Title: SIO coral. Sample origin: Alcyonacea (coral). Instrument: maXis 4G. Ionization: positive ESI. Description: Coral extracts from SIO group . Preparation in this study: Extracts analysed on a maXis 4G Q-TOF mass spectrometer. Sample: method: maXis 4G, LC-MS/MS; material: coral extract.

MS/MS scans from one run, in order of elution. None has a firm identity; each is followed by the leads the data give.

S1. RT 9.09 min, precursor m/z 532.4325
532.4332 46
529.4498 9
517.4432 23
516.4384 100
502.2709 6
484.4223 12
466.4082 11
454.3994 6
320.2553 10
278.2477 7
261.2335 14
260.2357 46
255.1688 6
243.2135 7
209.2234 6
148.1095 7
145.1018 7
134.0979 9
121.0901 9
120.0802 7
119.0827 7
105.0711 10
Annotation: Fragments with one fitting formula: 120.0802 C8H10N+.

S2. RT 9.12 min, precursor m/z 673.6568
671.1822 6
613.1417 5
591.2347 5
567.2144 5
350.3352 7
349.3276 42
348.3217 100 C21H43NNaO+
123.0847 6
Annotation: Tentatively amylamine-C16:0, CCCCCCCCCCCCCCCC(=O)NCCCCC or a related isomer (C21H43NO, [2M+Na]+). Another ion of the same compound would help confirm this. Estimated probability 0.67.

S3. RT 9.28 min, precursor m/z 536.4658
534.4662 6
533.5226 5
520.4691 6
519.4562 28
518.4532 71 C33H60NO3+ (loss of H2O)
516.4410 7
507.2968 8
500.4365 14
468.4194 7 C32H54NO+ (loss of CH8O3)
456.4190 5 C31H54NO+ (loss of C2H8O3)
281.2629 10
280.2599 14
280.1866 7
263.2542 13
262.2533 100 C18H32N+
261.2410 7 C15H33O3+
260.2332 7
236.1978 5
154.0598 6
135.1181 6
107.0866 6
105.0711 11
Annotation: Likely the lipid Cer 33:3;O3 (C33H61NO4, [M+H]+). Estimated probability 0.75.

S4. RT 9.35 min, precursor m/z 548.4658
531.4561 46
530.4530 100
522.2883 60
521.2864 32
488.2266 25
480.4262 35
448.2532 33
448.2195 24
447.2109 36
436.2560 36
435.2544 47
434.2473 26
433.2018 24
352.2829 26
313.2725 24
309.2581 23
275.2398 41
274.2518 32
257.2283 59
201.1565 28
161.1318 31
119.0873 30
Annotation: Tentative composition C34H62NO4+. Some main peaks are unassigned, so the spectrum may be mixed.

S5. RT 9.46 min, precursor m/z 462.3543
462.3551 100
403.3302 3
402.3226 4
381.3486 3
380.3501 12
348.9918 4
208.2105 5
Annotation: Tentative composition C26H49NNaO4+. Another ion of the same compound would help confirm this.

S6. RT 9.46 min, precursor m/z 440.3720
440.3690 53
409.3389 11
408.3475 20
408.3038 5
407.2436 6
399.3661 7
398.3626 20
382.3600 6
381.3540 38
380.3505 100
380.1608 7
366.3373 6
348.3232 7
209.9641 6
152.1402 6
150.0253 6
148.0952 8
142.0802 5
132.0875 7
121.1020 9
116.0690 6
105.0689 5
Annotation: Losses from the precursor: C2H4O2 to 380.3505. Fragments with one fitting formula: 105.0689 C8H9+.

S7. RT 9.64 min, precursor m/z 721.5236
719.5146 11
705.5151 13
704.5176 54 C42H72O8+•
704.4579 11
703.5128 100 C42H71O8+ (loss of H2O)
686.5080 15 C42H70O7+•
685.4993 44 C42H69O7+ (loss of 2 H2O)
667.4930 20 C42H67O6+ (loss of 3 H2O)
649.4837 14 C42H65O5+ (loss of H8O4)
631.4731 10
613.4638 12 C35H65O8+
301.2469 15
289.1729 11
217.1203 19
189.1604 11
185.1342 10
177.1257 12
161.1329 11 C12H17+
159.1182 18
147.1167 13 C11H15+
137.0938 14
133.0975 17
Annotation: Tentative composition C42H73O9+. Estimated probability 0.80.
Structure candidates for C42H72O9 [M+H]+, most likely first: Ushikulides B, CCC(O)CC1OC2(CCC1C)CC1OC(=O)C=CC(C)C(O)C(C)C(O)CC(O)C(C)CCCCCC=CC(CC(C)C)C(=O)CC(O2)C1C 0.20; Pseudosporamicin C, CCCC1OC2(CCC1C)CC1OC(=O)C=CC(CC)C(O)C(C)C(O)CC(O)CC(O)C(C)C(O)CCC=CC=CC(CC)CCC(O2)C1C 0.03; something else 0.77

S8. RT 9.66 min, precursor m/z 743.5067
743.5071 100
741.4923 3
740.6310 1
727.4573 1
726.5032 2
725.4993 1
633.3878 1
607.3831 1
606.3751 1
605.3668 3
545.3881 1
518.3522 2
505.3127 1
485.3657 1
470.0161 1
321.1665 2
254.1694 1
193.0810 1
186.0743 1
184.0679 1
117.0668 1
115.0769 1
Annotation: Tentative composition C42H72NaO9+. Another ion of the same compound would help confirm this.

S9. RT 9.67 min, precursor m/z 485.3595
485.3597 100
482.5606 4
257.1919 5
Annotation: Tentative composition C26H54KO5+. Another ion of the same compound would help confirm this.

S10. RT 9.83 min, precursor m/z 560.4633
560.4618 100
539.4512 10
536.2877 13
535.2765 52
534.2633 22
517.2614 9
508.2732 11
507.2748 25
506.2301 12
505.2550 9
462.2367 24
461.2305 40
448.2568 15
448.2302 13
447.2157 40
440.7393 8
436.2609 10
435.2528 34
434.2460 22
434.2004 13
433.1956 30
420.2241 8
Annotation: Ion formula C33H63NNaO4+; adduct and structure open. Another ion of the same compound would help confirm this. Some main peaks are unassigned, so the spectrum may be mixed.

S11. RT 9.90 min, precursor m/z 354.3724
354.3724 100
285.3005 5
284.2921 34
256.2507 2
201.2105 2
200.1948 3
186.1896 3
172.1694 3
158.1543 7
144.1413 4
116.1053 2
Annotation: Ion formula C23H48NO+; adduct and structure open. A better scan would help confirm this.

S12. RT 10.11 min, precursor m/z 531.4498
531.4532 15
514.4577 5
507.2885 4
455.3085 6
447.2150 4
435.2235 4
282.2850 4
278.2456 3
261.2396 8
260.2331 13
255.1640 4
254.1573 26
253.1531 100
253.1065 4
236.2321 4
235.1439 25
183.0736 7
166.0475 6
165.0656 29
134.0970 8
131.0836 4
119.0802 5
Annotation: Candidate ion formulas, none certain: C33H59N2O3+ 0.22.

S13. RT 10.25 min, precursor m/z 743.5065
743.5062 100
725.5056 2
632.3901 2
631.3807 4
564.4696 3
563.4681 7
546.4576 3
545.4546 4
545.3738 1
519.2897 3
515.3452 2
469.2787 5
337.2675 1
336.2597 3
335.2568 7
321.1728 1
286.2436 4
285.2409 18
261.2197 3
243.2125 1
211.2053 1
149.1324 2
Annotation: Fragments with one fitting formula: 149.1324 C11H17+.

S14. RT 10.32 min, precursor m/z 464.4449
464.4449 40 C30H58NO2+ precursor
433.4211 39
432.4185 100 C29H54NO+ (loss of CH4O)
421.3495 7
268.2301 7
256.2260 7 C15H30NO2+
236.2027 14
224.1995 48 C14H26NO+
207.1748 7 C14H23O+
189.1655 18
154.1562 8
147.1164 7 C11H15+
135.1145 9
126.0932 7
123.1164 7 C9H15+
121.0962 7
121.0452 8
114.1015 8
110.0580 7
107.0818 7
98.0612 9
91.0562 11
Annotation: Tentative composition C30H58NO2+. Estimated probability 0.62.

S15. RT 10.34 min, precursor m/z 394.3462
394.3461 100 C28H44N+ precursor
355.2467 2
324.2655 2
323.3036 1
323.2608 7 C23H33N+•
322.2500 4
295.2351 1
282.2212 1
211.1364 1
136.1527 1
136.1187 1
136.0908 1
135.0983 1
134.1325 1
134.0957 21 C9H12N+
134.0311 1
107.0714 1
106.0636 1
Annotation: Tentatively DODPA, CC(C)(C)CC(C)(C)c1ccc(Nc2ccc(C(C)(C)CC(C)(C)C)cc2)cc1 (C28H43N, [M+H]+). A better scan would help confirm this. Estimated probability 0.53.
Structure candidates for C28H43N [M+H]+, most likely first: DODPA, CC(C)(C)CC(C)(C)c1ccc(Nc2ccc(C(C)(C)CC(C)(C)C)cc2)cc1 0.53; CCCCCC(C)(C)c1ccc(Nc2ccc(C(C)(C)CCCCC)cc2)cc1 0.04; CCC(C)(C)C(C)(C)c1ccc(Nc2ccc(C(C)(C)C(C)(C)CC)cc2)cc1 0.03; something else 0.40

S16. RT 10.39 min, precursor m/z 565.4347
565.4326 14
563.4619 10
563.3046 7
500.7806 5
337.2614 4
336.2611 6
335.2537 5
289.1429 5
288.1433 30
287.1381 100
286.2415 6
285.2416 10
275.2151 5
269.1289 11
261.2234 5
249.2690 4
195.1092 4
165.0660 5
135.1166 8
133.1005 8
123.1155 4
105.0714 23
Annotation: Fragments with one fitting formula: 135.1166 C10H15+, 133.1005 C10H13+.

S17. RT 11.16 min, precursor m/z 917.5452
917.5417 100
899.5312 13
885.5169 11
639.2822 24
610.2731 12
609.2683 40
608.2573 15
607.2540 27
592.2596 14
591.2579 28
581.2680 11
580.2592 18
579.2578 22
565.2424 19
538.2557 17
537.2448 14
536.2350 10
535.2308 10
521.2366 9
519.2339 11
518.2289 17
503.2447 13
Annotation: Losses from the precursor: H2O to 899.5312, CH4O to 885.5169.

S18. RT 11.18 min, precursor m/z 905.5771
905.5732 52 C55H77N4O7+ precursor
903.5911 8
902.6166 10
629.2855 7
628.2840 33
627.2779 100 C35H39N4O7+
626.2716 45 C35H38N4O7+•
625.2708 9
624.2997 5
623.2791 14
605.2679 5
579.2191 7 C33H31N4O6+
569.3026 6 C40H41O3+
568.2630 27
567.2572 44 C33H35N4O5+
564.2347 14 C35H34NO6+
550.2260 7
451.2443 6
447.2874 6 C30H39O3+
320.1669 6
266.1855 5 C14H24N3O2+
111.1196 7
Annotation: Tentative composition C55H77N4O7+. Estimated probability 0.60.
Structure candidates for C55H76N4O7 [M+H]+, most likely first: C=Cc1c2[nH]c(c1C)C=C1NC(C3=c4[nH]c(c(C)c4C(=O)C3C(=O)OC)=Cc3[nH]c(c(=CO)c3CC)=C2O)C(CCC(=O)OCC=C(C)CCCC(C)CCCC(C)CCCC(C)C)C1C 0.09; CCC1c2cc3[nH]c4c(c3C)C(=O)C(O)(C(=O)OC)c4c3nc(cc4[nH]c(cc(n2)C1C)c(C(C)=O)c4C)C(C)C3CCC(=O)OCC=C(C)CCCC(C)CCCC(C)CCCC(C)C 0.08; something else 0.83

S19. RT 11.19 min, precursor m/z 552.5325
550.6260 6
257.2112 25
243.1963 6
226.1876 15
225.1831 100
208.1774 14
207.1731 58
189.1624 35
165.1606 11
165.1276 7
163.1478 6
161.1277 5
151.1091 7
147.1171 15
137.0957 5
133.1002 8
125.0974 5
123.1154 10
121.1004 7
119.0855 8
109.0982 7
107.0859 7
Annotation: Candidate ion formulas, none certain: C35H70NO3+ 0.60. If right, neutral C35H69NO3, [M+H]+. If C35H70NO3+: main product ions: 257.2112 C15H29O3+, 225.1831 C14H25O2+, 207.1731 C14H23O+, 189.1624 C14H21+, 165.1276 C11H17O+, 163.1478 C12H19+, 147.1171 C11H15+, 137.0957 C9H13O+, 133.1002 C10H13+, 121.1004 C9H13+, 119.0855 C9H11+, 107.0859 C8H11+.

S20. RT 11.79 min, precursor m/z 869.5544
869.5569 39 C55H73N4O5+ precursor
866.2669 4
602.0913 3
594.2744 5
593.2640 15
592.2617 39
592.1968 6
592.1399 3
591.4001 2
591.2568 100 C35H35N4O5+
591.1221 4
559.2755 4
547.6783 3
534.2387 2
533.2472 3
532.1618 2
531.2364 3
489.2521 3
474.2210 3
447.2878 3
233.1793 2
124.0830 3
Annotation: Tentative composition C55H73N4O5+. Another ion of the same compound would help confirm this. Estimated probability 0.52.

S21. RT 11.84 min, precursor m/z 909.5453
909.5477 100
907.5414 14
905.5663 34
632.2486 39
631.2503 87
627.2695 12
625.2571 13 C39H38NaO6+
614.2394 21 C36H35N2NaO6+•
613.2388 24 C35H34N4NaO5+
587.2546 24 C37H35N2O5+
581.2119 28 C34H30N4NaO4+
567.2524 11 C39H35O4+
566.2450 15
556.2417 26
555.2336 54 C33H32N4NaO3+
539.2467 19 C37H33NO3+•
538.2311 24
537.2231 89
514.2263 12
511.2422 17 C31H36NaO5+
505.2551 11
504.2402 18 C34H31N3Na+
Annotation: Tentative composition C55H74N4NaO6+. Estimated probability 0.58.
